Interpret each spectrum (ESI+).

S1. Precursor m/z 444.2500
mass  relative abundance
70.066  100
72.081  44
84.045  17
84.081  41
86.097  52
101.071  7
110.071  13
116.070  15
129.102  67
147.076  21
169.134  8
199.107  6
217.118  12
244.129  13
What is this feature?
Tentative formulas, best first: C24H34N3O5+ (score 0.59, explains 96%). If right, neutral C24H33N3O5, [M+H]+. Under C24H34N3O5+: peaks explained: 244.129 C10H18N3O4+, 199.107 C9H15N2O3+, 169.134 C9H17N2O+, 147.076 C5H11N2O3+, 116.070 C5H10NO2+, 110.071 C5H8N3+, 101.071 C4H9N2O+, 86.097 C5H12N+, 84.081 C5H10N+, 84.045 C4H6NO+, 72.081 C4H10N+, 70.066 C4H8N+. RT = 0.7 min

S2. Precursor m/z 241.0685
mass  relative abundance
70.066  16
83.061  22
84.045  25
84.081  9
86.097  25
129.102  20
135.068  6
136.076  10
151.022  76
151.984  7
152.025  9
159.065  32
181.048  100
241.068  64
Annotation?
Losses from the precursor: C2H4O2 to 181.048. Low-mass fragments fit 159.065 C7H11O4+, 136.076 C8H10NO+, 84.045 C4H6NO+, 83.061 C4H7N2+, 70.066 C4H8N+. Possible markers: 84.045 (glutamate or glutamine fragment), 70.066 (proline immonium). RT = 0.7 min

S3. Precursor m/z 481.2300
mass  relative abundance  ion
70.066  74  C4H8N+
72.081  14  C4H10N+
84.045  8  C4H6NO+
84.081  15  C5H10N+
86.097  100  C5H12N+
102.055  10  C4H8NO2+
110.071  36  C5H8N3+
120.081  49  C8H10N+
129.102  40
136.076  80  C8H10NO+
187.071  30  C7H11N2O4+
249.160  42  C14H21N2O2+
368.155  12
410.199  11
What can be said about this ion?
Likely formula C22H32N4O8 ([M+H]+, ion C22H33N4O8+). Class: Polypeptides. RT = 0.7 min

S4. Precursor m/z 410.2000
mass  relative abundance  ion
70.065  33  C4H8N+
72.081  24  C4H10N+
84.045  15  C4H6NO+
84.081  33  C5H10N+
86.097  48  C5H12N+
110.072  7  C5H8N3+
120.081  100  C8H10N+
129.103  24
136.076  45  C8H10NO+
235.109  18
249.160  8  C14H21N2O2+
297.117  17  C10H18N4NaO5+
339.164  13  C13H24N4NaO5+ loss of C3H5NO
410.204  71  precursor
Annotation?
Best ion formula, uncertain: C16H29N5NaO6+. This ion alone may not settle the call. RT = 0.7 min

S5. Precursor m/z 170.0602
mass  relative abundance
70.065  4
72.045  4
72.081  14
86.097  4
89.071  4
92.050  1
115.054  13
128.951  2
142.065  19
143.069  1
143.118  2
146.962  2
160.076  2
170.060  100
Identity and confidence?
The ion is C11H8NO+. RT = 0.7 min

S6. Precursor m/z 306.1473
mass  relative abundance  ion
70.066  42  C4H8N+
72.081  86  C4H10N+
84.081  32  C5H10N+
86.097  63  C5H12N+
104.053  28
110.071  24  C5H8N3+
120.081  59  C8H10N+
129.103  100
130.050  22  C5H8NO3+
150.058  49
157.098  19  C7H13N2O2+
159.077  22  C6H11N2O3+
159.092  42  C10H11N2+
306.144  23  precursor
Annotation?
Best ion formula, uncertain: C15H20N3O4+. RT = 0.7 min

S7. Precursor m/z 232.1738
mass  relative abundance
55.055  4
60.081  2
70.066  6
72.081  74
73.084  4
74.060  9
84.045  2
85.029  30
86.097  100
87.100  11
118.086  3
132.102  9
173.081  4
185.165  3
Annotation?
Likely formula C11H22N2O3 ([M+H]+, ion C11H23N2O3+). Class: Carboxylic acids and derivatives. The selected precursor is its M+1 isotope peak. RT = 0.7 min

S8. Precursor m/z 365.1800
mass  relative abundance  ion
70.066  43  C4H8N+
72.081  19  C4H10N+
84.045  10  C4H6NO+
84.081  23  C5H10N+
86.097  44  C5H12N+
110.071  42  C5H8N3+
120.081  28  C8H10N+
129.103  22
130.050  8  C5H8NO3+
136.076  9  C8H10NO+
156.077  30  C6H10N3O2+
252.097  22
268.127  24  C10H19N3NaO4+ loss of C5H7NO
365.180  100  precursor
Best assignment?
Best ion formula, uncertain: C15H26N4NaO5+. This spectrum alone may not be enough to confirm it. RT = 0.7 min

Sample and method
Sample origin: Mus musculus
Mass spectrometer: Q Exactive
Study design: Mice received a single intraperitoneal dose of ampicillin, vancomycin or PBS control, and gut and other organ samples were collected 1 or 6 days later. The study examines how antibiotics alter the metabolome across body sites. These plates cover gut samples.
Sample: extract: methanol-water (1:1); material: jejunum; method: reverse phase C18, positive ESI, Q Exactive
Study: ABX 3D Mouse Plates 1-16
